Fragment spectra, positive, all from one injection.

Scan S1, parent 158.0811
57.071|55 [C4H9+] 69.034|7 [C4H5O+ loss of C3H7NO2] 70.066|9 [C4H8N+ loss of C3H4O3] 72.081|5 [C4H10N+ loss of C3H2O3] 76.040|40 [C2H6NO2+ loss of C5H6O] 85.065|24 [C5H9O+ loss of C2H3NO2] 86.060|17 [C4H8NO+ loss of C3H4O2] 96.081|7 [C6H10N+ loss of CH2O3] 98.060|77 [C5H8NO+ loss of C2H4O2] 100.076|23 [C5H10NO+ loss of C2H2O2] 112.076|4 114.092|14 [C6H12NO+ loss of CO2] 114.128|5 124.076|10 142.086|100.
-> Ion formula C7H12NO3+; adduct and structure open. Eluted at 5.7 min.

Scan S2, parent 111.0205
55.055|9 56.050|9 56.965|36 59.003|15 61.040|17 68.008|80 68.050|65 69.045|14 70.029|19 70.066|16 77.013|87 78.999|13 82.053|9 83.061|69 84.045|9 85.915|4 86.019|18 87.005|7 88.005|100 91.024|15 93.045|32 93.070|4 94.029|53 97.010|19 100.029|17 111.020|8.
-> Unassigned. Eluted at 5.2 min.

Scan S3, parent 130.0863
56.050|3 74.024|4 [C2H4NO2+ loss of C4H8] 84.045|55 [C4H6NO+ loss of C2H6O] 84.081|100 [C5H10N+ loss of CH2O2] 112.076|3 130.086|33 [C6H12NO2+ precursor].
-> [M+H]+ of C6H11NO2; best candidate, uncertain: Pipecolic acid, O=C(O)C1CCCCN1. Eluted at 5.5 min.
Chance of each structure for C6H11NO2 [M+H]+: Pipecolic acid, O=C(O)C1CCCCN1 (0.70); none of these (0.30)

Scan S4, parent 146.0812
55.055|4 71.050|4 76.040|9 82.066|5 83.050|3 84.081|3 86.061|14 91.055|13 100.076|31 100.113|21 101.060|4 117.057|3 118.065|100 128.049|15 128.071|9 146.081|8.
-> Ion C6H12NO3+, likely [M+H]+ of C6H11NO3; structure open. Eluted at 5.3 min.

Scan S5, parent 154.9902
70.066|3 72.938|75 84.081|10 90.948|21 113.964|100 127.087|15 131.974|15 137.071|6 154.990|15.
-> Reads as inorganic or metal-containing ion. Eluted at 5.4 min.

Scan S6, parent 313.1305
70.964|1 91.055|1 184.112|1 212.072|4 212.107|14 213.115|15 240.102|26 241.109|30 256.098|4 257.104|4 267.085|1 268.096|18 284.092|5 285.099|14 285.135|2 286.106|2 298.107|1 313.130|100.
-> Neutral losses: C2H4 to 285.099. Tentative formulas, best first: C16H17N4O3+ 0.19. Eluted at 5.6 min.

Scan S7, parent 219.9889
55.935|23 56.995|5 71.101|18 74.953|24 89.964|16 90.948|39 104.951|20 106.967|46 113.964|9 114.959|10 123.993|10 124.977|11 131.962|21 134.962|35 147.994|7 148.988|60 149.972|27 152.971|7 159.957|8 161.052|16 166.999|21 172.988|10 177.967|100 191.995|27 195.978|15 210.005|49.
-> Reads as inorganic or metal-containing ion. Eluted at 5.3 min.

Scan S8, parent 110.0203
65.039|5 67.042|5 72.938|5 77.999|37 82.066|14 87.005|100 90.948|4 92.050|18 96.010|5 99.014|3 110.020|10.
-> No confident match or formula. Eluted at 5.7 min.

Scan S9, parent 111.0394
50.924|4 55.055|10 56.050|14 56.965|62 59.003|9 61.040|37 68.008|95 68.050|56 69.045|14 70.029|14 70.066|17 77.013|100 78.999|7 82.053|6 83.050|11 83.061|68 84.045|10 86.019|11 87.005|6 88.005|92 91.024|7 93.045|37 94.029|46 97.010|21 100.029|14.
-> No confident match or formula. Eluted at 5.5 min.

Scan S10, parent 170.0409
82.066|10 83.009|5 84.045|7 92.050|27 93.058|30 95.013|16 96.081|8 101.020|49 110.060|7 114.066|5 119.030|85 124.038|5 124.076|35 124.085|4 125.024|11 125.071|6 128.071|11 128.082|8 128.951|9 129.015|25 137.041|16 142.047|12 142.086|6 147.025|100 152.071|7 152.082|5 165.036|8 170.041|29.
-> Neutral losses: CO to 142.047. Small ions: 95.013 C5H3O2+. Eluted at 5.6 min.

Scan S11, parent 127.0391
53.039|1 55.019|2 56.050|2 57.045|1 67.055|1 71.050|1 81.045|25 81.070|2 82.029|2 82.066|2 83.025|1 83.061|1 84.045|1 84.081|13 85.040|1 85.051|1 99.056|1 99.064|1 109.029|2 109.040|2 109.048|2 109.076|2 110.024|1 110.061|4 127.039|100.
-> Small ions: 109.029 C6H5O2+, 83.025 C3H3N2O+, 82.029 C4H4NO+, 81.045 C4H5N2+, 71.050 C4H7O+, 55.019 C3H3O+, 53.039 C4H5+. Eluted at 5.3 min.

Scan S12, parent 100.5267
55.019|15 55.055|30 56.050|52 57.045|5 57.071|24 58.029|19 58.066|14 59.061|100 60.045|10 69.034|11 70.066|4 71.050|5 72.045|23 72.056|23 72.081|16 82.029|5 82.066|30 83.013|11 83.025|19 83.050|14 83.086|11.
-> Unassigned. Eluted at 5.5 min.

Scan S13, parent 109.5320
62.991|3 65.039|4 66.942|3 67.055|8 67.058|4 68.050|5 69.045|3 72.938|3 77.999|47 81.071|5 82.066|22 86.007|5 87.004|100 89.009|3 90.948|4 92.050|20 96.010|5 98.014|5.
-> Unknown. Eluted at 5.4 min.

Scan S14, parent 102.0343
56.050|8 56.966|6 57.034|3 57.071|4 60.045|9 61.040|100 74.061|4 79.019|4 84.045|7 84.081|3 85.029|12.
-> No confident match or formula. Eluted at 5.4 min.

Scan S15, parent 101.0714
55.055|7 56.050|5 [C3H6N+ loss of CH3NO] 58.066|4 [C3H8N+ loss of HNCO] 59.061|100 [C2H7N2+ loss of C2H2O] 60.045|13 [C2H6NO+ loss of C2H3N] 101.071|25 [C4H9N2O+ precursor].
-> Ion C4H9N2O+, likely [M+H]+ of C4H8N2O; structure open. Eluted at 5.5 min.
Chance of each structure for C4H8N2O [M+H]+: N-(1-aminoethylidene)acetamide, CC(=O)N=C(C)N (0.10); N-(methyliminomethyl)acetamide, CN=CNC(C)=O (0.05); none of these (0.85)

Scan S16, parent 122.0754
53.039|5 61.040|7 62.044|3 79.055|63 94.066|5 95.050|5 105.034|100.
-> Not annotated. Eluted at 5.4 min.

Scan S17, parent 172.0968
60.045|26 [C2H6NO+] 67.055|14 [C5H7+] 69.070|56 [C5H9+] 70.066|25 [C4H8N+] 71.050|10 [C4H7O+] 74.024|20 [C2H4NO2+ loss of C6H10O] 76.040|36 [C2H6NO2+ loss of C6H8O] 84.045|17 [C4H6NO+ loss of C4H8O2] 84.081|35 [C5H10N+ loss of C3H4O3] 87.045|11 [C4H7O2+ loss of C4H7NO] 89.940|35 97.065|13 [C6H9O+ loss of C2H5NO2] 103.018|11 107.951|12 108.042|23 109.065|12 [C7H9O+ loss of CH5NO2] 112.076|25 [C6H10NO+ loss of C2H4O2] 113.060|10 [C6H9O2+ loss of C2H5NO] 121.028|23 126.091|100 [C7H12NO+ loss of CH2O2] 130.050|14 [C5H8NO3+ loss of C3H6] 130.086|41 [C6H12NO2+ loss of C2H2O] 130.966|56 131.012|10 148.977|43 149.022|37 154.086|60 [C8H12NO2+ loss of H2O] 172.097|64 [C8H14NO3+ precursor].
-> Ion C8H14NO3+, likely [M+H]+ of C8H13NO3; structure open. Eluted at 5.3 min.

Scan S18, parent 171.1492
55.055|19 [C4H7+] 72.045|93 [C3H6NO+ loss of C6H13N] 72.081|9 [C4H10N+ loss of C5H9NO] 83.086|24 [C6H11+ loss of C3H8N2O] 84.045|55 [C4H6NO+ loss of C5H13N] 84.081|12 [C5H10N+ loss of C4H9NO] 88.953|15 89.071|79 [C3H9N2O+ loss of C6H10] 96.068|9 97.008|7 97.076|16 [C5H9N2+ loss of C4H10O] 98.060|19 [C5H8NO+ loss of C4H11N] 100.076|17 [C5H10NO+ loss of C4H9N] 102.021|9 111.044|10 120.031|18 125.071|83 126.055|9 126.092|56 [C7H12NO+ loss of C2H7N] 128.082|9 129.066|7 129.102|10 [C6H13N2O+ loss of C3H6] 130.050|33 143.118|9 [C7H15N2O+ loss of C2H4] 147.025|8 148.026|20 153.065|7 171.149|100 [C9H19N2O+ precursor].
-> Ion C9H19N2O+, likely [M+H]+ of C9H18N2O; structure open. Eluted at 5.3 min.

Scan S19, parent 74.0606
56.050|70 [C3H6N+ loss of H2O] 57.034|22 [C3H5O+ loss of NH3] 57.045|21 57.071|14 74.061|100 [C3H8NO+ precursor].
-> Ion C3H8NO+, likely [M+H]+ of C3H7NO; structure open. Eluted at 5.5 min.
Chance of each structure for C3H7NO [M+H]+: Aminoacetone, CC(=O)CN (0.24); Acetone oxime, CC(C)=NO (0.06); N-Methylacetamide, CNC(C)=O (0.03); 3-Aminopropanal, NCCC=O (0.03); none of these (0.64)

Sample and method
MS platform: Q Exactive Plus
Method: positive mode, Q Exactive Plus
Material: carnitine standard
Run type: standard
Project: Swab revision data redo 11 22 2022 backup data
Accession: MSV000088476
